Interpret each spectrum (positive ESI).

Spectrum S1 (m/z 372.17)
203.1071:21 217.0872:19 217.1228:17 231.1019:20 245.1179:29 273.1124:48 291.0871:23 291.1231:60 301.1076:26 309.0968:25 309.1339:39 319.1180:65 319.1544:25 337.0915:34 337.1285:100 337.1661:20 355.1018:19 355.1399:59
Reads as metal adduct ion. RT = 3.8 min

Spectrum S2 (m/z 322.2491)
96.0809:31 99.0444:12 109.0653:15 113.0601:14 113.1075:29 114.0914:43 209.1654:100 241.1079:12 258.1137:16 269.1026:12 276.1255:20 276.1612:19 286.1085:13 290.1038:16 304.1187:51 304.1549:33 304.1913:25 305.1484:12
Small ions: 114.0914 C6H12NO+, 113.1075 C6H13N2+, 113.0601 C6H9O2+, 109.0653 C7H9O+, 99.0444 C5H7O2+, 96.0809 C6H10N+. No formula scored well. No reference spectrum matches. RT = 3.7 min

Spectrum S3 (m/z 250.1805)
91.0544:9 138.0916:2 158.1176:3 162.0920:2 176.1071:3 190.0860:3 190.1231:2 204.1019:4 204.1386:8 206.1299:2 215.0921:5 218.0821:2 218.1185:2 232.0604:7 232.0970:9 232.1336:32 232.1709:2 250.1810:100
Small ions: 158.1176 C8H16NO2+, 91.0544 C7H7+. Possible markers: 91.0544 (benzyl or tropylium). No formula scored well. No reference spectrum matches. RT = 3.6 min

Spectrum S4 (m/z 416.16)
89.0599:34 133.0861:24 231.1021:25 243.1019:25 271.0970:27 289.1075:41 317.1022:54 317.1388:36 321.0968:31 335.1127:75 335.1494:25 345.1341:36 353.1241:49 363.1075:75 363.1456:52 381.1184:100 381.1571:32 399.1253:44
Small ions: 133.0861 C6H13O3+, 89.0599 C4H9O2+. Possible markers: 133.0861 (polyethylene glycol unit), 89.0599 (polyethylene glycol unit). No formula scored well. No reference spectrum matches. RT = 3.6 min

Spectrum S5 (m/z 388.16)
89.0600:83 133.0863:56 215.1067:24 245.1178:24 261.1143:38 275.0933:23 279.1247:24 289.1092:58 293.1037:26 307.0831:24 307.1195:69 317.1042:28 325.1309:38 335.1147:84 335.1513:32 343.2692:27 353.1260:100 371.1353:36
Small ions: 133.0863 C6H13O3+, 89.0600 C4H9O2+. Possible markers: 133.0863 (polyethylene glycol unit), 89.0600 (polyethylene glycol unit). No formula scored well. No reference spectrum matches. RT = 3.7 min

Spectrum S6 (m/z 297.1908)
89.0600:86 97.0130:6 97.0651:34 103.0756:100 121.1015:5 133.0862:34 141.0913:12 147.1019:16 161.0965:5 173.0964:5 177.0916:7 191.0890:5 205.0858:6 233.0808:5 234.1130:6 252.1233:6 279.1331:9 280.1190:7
Small ions: 147.1019 C7H15O3+, 133.0862 C6H13O3+, 103.0756 C5H11O2+, 97.0651 C6H9O+, 89.0600 C4H9O2+. Possible markers: 133.0862 (polyethylene glycol unit), 89.0600 (polyethylene glycol unit). No formula scored well. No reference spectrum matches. RT = 3.6 min

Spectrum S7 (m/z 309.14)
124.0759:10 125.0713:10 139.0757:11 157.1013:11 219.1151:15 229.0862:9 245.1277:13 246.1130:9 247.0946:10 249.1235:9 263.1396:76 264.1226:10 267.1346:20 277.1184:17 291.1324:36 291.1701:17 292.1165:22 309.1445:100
Likely calcium adduct ion: CaC10H27N3O3S+. RT = 3.6 min

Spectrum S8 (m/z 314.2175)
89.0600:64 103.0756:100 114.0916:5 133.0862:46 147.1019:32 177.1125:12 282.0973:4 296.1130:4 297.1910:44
Small ions: 103.0756 C5H11O2+, 89.0600 C4H9O2+. Possible markers: 89.0600 (polyethylene glycol unit). No formula scored well. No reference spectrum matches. RT = 3.7 min

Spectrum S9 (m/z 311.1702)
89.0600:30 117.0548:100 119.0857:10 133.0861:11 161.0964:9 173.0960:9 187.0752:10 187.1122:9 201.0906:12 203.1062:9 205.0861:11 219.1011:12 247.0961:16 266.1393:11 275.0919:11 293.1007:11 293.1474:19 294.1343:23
Small ions: 133.0861 C6H13O3+, 117.0548 C5H9O3+, 89.0600 C4H9O2+. Possible markers: 89.0600 (polyethylene glycol unit). No formula scored well. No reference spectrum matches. RT = 3.8 min

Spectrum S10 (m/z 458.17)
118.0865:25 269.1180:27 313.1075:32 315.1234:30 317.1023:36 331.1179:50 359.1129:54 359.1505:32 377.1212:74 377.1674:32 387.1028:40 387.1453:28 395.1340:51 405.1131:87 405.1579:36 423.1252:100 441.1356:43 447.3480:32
Small ions: 118.0865 C5H12NO2+. No formula scored well. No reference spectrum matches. RT = 3.7 min

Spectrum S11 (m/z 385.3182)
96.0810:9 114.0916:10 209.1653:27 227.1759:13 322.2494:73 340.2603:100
Small ions: 114.0916 C6H12NO+, 96.0810 C6H10N+. No formula scored well. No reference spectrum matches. RT = 3.7 min

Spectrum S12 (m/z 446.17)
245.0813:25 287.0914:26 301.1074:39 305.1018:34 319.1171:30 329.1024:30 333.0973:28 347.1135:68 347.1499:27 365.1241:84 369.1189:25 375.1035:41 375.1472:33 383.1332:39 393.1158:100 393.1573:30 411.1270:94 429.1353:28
No formula scored well. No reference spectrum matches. RT = 3.7 min

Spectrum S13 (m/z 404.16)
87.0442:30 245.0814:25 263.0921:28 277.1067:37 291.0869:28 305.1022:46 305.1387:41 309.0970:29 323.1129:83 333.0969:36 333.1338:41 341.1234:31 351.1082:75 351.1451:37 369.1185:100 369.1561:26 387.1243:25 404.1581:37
Reads as metal adduct ion. RT = 3.7 min

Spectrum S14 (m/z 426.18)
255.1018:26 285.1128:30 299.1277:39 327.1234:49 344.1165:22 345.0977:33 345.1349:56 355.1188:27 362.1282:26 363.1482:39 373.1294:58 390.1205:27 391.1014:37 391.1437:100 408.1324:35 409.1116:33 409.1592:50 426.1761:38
No formula scored well. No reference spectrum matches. RT = 3.6 min

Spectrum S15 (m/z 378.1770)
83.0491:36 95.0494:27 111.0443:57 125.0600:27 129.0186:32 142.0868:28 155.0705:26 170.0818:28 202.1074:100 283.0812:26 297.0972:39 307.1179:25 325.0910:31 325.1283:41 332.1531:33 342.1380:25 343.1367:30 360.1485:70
Small ions: 170.0818 C8H12NO3+, 155.0705 C8H11O3+, 142.0868 C7H12NO2+, 129.0186 C5H5O4+, 125.0600 C7H9O2+, 111.0443 C6H7O2+, 95.0494 C6H7O+, 83.0491 C5H7O+. No formula scored well. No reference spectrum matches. RT = 3.7 min

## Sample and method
Source given for the study: environmental samples
Instrument: Q Exactive
Study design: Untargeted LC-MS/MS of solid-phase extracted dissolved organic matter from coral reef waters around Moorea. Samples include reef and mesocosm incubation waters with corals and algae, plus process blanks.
Extract: solid-phase extraction (PPL)
Setting: coral reef, Moorea
Material: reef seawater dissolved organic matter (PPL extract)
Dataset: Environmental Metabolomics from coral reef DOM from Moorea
